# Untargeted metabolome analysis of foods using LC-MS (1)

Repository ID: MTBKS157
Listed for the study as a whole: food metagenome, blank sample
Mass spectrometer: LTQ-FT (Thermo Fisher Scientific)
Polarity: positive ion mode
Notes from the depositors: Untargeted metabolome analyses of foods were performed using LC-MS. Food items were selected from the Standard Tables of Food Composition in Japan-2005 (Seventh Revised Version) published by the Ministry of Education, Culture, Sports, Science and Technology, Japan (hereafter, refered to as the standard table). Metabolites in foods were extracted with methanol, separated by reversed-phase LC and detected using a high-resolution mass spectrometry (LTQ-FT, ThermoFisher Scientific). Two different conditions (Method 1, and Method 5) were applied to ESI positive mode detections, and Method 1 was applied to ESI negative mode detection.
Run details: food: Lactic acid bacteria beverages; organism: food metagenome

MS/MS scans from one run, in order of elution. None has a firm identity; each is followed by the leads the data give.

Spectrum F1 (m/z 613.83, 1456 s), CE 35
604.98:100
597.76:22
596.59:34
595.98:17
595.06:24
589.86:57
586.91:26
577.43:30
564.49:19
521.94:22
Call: Reads as inorganic or metal-containing ion. Estimated probability 0.65. The spectrum may be mixed.

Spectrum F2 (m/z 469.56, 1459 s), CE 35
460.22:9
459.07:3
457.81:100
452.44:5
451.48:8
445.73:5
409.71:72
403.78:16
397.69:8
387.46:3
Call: Reads as inorganic or metal-containing ion. Estimated probability 0.65. The spectrum may be mixed.

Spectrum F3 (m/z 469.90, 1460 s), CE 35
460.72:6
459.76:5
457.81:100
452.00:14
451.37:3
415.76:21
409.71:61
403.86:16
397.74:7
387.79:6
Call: Reads as inorganic or metal-containing ion. Estimated probability 0.65. The spectrum may be mixed.

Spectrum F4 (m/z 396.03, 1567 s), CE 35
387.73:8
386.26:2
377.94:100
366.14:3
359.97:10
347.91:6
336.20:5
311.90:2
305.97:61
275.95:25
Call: Reads as inorganic or metal-containing ion. Estimated probability 0.65.

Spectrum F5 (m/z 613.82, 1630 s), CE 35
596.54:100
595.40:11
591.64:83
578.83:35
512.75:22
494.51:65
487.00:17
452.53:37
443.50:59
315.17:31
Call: Reads as inorganic or metal-containing ion. Estimated probability 0.65. The spectrum may be mixed.

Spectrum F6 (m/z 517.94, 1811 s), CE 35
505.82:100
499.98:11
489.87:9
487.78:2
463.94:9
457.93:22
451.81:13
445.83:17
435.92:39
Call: Reads as inorganic or metal-containing ion. Estimated probability 0.65. The spectrum may be mixed.

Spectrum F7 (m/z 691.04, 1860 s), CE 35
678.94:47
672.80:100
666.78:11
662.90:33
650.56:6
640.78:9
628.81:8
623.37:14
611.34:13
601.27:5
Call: Reads as inorganic or metal-containing ion. Estimated probability 0.65. The spectrum may be mixed.

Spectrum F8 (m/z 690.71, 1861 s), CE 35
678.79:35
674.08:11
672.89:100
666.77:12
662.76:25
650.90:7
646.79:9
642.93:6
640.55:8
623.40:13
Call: Reads as inorganic or metal-containing ion. Estimated probability 0.65. The spectrum may be mixed.

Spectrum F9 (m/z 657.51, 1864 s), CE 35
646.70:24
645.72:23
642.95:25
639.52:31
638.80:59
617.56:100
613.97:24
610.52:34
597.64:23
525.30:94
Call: Reads as inorganic or metal-containing ion. Estimated probability 0.65. The spectrum may be mixed.

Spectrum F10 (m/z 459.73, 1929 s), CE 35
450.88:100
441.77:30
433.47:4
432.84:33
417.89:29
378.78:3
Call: Reads as multiply charged ion. Another ion of the same compound would help confirm this. Estimated probability 0.90.

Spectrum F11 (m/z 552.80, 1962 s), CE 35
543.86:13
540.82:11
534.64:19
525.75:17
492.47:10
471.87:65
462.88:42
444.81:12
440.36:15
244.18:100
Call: Reads as multiply charged ion. Another ion of the same compound would help confirm this. Estimated probability 0.90. The spectrum may be mixed.

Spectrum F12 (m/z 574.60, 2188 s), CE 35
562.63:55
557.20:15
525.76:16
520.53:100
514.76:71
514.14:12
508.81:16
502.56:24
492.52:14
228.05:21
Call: Reads as inorganic or metal-containing ion. Estimated probability 0.65. The spectrum may be mixed.

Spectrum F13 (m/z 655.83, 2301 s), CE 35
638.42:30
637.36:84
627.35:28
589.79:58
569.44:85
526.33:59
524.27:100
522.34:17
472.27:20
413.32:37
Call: Reads as multiply charged ion. Another ion of the same compound would help confirm this. Estimated probability 0.90.

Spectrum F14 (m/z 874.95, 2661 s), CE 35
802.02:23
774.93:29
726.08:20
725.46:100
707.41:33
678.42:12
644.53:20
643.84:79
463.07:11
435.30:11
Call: Reads as multiply charged ion. Another ion of the same compound would help confirm this. Estimated probability 0.90. The spectrum may be mixed.

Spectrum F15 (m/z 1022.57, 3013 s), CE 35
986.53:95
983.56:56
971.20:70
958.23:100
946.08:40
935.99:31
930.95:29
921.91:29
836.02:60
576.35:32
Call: Reads as multiply charged ion. Another ion of the same compound would help confirm this. Estimated probability 0.90. The spectrum may be mixed.

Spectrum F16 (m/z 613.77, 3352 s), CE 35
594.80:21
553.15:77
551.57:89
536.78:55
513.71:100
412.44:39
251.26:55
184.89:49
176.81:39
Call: Reads as inorganic or metal-containing ion. Estimated probability 0.65. The spectrum may be mixed.

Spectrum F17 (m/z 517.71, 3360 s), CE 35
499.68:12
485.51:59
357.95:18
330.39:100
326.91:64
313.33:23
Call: Reads as inorganic or metal-containing ion. Estimated probability 0.65. The spectrum may be mixed.

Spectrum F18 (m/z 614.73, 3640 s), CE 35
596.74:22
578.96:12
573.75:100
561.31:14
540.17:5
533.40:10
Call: Reads as inorganic or metal-containing ion. Estimated probability 0.65.

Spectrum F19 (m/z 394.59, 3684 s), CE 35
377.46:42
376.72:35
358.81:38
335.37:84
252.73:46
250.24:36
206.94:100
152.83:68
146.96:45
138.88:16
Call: Reads as inorganic or metal-containing ion. Estimated probability 0.65. The spectrum may be mixed.

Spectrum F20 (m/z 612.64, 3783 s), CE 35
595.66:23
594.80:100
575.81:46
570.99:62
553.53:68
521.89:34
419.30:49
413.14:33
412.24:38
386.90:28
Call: Reads as inorganic or metal-containing ion. Estimated probability 0.65.

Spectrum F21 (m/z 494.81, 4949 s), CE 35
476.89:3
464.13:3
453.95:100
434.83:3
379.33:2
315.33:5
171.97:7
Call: Reads as inorganic or metal-containing ion. Estimated probability 0.65.

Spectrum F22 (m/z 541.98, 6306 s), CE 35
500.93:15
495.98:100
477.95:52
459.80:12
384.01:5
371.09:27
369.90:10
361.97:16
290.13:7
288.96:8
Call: Reads as inorganic or metal-containing ion. Estimated probability 0.65.

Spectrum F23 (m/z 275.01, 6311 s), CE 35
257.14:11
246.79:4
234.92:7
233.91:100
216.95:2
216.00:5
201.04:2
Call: Reads as inorganic or metal-containing ion. Estimated probability 0.65.

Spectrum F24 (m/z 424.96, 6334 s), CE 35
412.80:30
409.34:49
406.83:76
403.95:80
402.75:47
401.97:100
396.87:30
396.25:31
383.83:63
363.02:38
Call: Reads as inorganic or metal-containing ion. Estimated probability 0.65. The spectrum may be mixed.

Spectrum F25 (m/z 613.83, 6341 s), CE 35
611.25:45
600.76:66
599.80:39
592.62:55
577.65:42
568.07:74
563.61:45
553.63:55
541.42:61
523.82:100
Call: Reads as inorganic or metal-containing ion. Estimated probability 0.65.

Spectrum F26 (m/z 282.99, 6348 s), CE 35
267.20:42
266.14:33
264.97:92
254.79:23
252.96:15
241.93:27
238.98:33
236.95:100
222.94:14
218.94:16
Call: Reads as inorganic or metal-containing ion. Estimated probability 0.65. The spectrum may be mixed.

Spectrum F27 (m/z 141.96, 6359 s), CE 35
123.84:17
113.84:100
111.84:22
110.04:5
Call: Reads as inorganic or metal-containing ion. Estimated probability 0.65.

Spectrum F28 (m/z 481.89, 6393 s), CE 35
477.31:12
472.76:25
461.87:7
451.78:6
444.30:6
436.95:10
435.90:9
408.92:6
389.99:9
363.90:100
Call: Reads as inorganic or metal-containing ion. Estimated probability 0.65. The spectrum may be mixed.
